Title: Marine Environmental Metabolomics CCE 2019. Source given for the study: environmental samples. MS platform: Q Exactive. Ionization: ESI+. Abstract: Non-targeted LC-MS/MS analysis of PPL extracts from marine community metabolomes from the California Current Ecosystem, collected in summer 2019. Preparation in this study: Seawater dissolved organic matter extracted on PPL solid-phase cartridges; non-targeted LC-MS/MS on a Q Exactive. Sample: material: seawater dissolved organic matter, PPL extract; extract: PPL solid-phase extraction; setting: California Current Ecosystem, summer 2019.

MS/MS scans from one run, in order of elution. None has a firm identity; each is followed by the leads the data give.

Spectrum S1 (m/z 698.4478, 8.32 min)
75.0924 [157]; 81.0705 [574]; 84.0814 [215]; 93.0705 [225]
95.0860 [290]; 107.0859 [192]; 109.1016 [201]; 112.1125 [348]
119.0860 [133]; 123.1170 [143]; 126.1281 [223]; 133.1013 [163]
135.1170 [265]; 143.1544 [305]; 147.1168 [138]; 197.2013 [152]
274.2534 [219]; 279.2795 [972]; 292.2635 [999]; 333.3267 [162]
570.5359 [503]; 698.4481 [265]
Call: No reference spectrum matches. No formula scored well. By mass alone: 143.1544 C8H19N2+, 112.1125 C7H14N+, 81.0705 C6H9+.

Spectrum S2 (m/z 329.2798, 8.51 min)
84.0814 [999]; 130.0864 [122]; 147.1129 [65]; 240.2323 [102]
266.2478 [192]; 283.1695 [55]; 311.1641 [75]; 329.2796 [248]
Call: Tentatively Lauroyl Lysine, CCCCCCCCCCCC(=O)NCCCCC(N)C(=O)O or a related isomer (C18H36N2O3, [M+H]+). Likely class: Carboxylic acids and derivatives.
Possible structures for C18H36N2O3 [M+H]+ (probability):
  0.61 Lauroyl Lysine, CCCCCCCCCCCC(=O)NCCCCC(N)C(=O)O
  0.10 Lys-C12:0, CCCCCCCCCCCC(=O)NC(CCCCN)C(=O)O
  0.29 none of these

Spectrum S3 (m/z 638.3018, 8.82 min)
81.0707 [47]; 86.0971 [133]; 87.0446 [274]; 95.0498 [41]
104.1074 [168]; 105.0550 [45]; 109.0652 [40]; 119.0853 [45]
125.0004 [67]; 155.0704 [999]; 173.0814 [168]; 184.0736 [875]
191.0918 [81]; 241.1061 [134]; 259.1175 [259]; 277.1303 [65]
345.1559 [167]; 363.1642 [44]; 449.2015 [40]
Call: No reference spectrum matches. No formula scored well. By mass alone: 173.0814 C8H13O4+, 155.0704 C8H11O3+, 87.0446 C4H7O2+.

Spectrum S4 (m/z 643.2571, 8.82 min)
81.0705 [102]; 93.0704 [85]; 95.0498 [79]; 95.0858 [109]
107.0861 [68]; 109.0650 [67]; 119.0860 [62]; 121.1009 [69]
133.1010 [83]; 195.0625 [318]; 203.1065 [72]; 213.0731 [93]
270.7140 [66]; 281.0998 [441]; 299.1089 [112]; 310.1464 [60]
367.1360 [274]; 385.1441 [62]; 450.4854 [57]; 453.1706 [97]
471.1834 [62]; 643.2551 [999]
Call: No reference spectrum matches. No formula scored well. By mass alone: 95.0858 C7H11+, 93.0704 C7H9+, 81.0705 C6H9+.

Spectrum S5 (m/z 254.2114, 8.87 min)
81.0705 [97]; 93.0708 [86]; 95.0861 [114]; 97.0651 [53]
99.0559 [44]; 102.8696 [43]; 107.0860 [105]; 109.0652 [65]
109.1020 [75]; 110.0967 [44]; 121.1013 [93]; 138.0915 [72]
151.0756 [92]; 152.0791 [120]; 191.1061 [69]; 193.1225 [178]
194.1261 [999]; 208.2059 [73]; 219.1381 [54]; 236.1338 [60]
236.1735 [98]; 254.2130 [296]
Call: Tentative composition C15H28NO2+. Much of the strong signal is not assigned to this ion.

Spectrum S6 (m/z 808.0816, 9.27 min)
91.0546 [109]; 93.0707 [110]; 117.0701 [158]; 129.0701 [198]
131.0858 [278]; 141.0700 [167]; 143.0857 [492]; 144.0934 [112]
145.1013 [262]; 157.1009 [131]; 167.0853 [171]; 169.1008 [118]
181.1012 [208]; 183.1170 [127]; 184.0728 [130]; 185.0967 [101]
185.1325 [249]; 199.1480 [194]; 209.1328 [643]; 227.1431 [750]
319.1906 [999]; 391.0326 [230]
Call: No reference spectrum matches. No formula scored well. By mass alone: 143.0857 C11H11+, 131.0858 C10H11+, 129.0701 C10H9+.

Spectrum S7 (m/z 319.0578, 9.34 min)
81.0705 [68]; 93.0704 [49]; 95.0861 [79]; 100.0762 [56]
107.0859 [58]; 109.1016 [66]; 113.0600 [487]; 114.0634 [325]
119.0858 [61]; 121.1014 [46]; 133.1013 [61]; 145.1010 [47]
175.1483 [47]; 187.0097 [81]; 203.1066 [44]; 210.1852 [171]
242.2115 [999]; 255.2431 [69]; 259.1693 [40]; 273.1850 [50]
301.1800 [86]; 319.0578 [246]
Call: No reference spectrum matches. No formula scored well. By mass alone: 113.0600 C6H9O2+, 95.0861 C7H11+, 81.0705 C6H9+.

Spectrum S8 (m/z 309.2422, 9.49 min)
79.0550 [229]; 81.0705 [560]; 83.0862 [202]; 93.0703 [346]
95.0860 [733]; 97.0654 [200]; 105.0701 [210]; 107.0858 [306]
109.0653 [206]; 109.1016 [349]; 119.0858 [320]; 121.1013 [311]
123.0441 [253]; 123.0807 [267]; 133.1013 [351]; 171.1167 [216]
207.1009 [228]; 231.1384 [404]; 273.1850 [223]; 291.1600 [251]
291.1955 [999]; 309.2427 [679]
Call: Composition C19H33O3+; not identified further. May be an in-source fragment.

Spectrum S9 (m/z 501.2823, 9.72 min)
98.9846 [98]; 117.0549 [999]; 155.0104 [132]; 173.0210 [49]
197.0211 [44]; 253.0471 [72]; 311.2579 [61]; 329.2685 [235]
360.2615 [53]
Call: Tentatively the lipid LPG 16:0;O (C22H45O10P, [M+H]+).

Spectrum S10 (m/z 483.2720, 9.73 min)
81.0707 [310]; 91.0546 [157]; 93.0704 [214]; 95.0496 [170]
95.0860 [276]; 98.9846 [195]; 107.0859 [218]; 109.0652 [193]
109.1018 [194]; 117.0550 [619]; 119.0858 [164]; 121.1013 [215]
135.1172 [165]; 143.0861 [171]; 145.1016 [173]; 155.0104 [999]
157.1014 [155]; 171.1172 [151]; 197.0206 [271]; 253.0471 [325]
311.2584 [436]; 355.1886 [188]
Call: Likely the lipid LPG 16:1 (C22H43O9P, [M+H]+).

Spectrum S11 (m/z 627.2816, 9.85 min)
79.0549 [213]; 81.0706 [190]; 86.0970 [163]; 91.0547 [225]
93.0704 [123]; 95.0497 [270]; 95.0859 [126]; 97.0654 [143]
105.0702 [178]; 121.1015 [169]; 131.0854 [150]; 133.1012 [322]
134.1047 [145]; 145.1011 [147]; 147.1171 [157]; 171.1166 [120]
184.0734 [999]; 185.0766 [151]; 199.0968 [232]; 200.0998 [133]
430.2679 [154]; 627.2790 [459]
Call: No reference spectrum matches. No formula scored well. By mass alone: 95.0497 C6H7O+, 91.0547 C7H7+, 79.0549 C6H7+. Possible markers: 91.0547 (benzyl or tropylium).

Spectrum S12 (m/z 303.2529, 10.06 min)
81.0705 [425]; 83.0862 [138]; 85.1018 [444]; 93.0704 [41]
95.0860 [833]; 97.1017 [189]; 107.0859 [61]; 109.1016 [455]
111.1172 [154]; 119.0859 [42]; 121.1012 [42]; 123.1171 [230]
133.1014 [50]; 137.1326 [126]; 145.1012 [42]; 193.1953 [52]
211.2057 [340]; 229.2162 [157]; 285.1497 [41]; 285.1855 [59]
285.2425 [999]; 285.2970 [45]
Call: Tentatively the lipid MG 14:0 (C17H34O4, [M+H]+).

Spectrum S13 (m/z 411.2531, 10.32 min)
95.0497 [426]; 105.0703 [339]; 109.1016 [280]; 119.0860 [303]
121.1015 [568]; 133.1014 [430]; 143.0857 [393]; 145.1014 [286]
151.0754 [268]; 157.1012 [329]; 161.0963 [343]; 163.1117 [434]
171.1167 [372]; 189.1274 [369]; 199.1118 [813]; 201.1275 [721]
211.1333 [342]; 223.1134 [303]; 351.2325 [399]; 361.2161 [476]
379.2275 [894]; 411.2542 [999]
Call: Tentative composition C26H35O4+.

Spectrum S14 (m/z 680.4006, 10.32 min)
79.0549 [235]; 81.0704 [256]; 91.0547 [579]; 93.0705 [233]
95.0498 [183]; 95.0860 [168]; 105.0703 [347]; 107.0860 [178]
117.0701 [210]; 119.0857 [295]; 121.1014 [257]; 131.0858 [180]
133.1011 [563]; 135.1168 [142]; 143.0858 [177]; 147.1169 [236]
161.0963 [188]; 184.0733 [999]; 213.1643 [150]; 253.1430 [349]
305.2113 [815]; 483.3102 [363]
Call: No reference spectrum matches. No formula scored well. By mass alone: 119.0857 C9H11+, 105.0703 C8H9+, 91.0547 C7H7+. Possible markers: 91.0547 (benzyl or tropylium).

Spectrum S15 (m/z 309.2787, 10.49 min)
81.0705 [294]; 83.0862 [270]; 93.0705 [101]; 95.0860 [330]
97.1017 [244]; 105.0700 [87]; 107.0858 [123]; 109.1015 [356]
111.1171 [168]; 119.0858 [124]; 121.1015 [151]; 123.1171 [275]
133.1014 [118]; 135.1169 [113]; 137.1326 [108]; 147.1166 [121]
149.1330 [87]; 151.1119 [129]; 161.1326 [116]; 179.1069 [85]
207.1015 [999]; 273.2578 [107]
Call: Ion C20H37O2+, likely [M+H]+ of C20H36O2; structure open.

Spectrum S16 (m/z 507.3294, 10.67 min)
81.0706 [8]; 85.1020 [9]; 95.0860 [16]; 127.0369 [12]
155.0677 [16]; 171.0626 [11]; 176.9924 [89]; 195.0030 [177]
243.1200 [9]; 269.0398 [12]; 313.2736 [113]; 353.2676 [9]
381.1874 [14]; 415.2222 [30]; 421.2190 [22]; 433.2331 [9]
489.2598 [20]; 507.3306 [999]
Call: Tentative composition C27H48NaO7+. This ion alone may not settle the call.

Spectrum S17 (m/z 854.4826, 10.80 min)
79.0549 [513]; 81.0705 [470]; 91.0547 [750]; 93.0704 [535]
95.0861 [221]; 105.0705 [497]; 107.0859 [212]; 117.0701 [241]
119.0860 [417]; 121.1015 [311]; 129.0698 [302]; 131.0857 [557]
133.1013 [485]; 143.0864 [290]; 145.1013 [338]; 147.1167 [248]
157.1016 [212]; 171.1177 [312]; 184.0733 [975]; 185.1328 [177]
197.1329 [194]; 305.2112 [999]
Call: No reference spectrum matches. No formula scored well. By mass alone: 131.0857 C10H11+, 93.0704 C7H9+, 91.0547 C7H7+. Possible markers: 91.0547 (benzyl or tropylium).

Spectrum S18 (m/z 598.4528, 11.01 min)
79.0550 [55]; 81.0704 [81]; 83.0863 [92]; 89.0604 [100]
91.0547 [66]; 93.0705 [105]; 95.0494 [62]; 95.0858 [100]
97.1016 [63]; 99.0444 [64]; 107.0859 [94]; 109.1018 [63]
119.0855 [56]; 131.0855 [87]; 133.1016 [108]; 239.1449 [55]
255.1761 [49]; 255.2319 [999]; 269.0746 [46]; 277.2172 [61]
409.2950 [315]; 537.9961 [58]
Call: Tentative composition C30H64NO10+. This spectrum alone may not be enough to confirm it.

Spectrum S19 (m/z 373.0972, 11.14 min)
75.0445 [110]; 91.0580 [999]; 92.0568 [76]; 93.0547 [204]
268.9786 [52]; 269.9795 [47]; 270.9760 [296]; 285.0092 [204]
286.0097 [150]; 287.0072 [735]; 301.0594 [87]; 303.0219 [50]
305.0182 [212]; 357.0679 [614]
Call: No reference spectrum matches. No formula scored well. By mass alone: 93.0547 C3H9O3+, 75.0445 C3H7O2+.
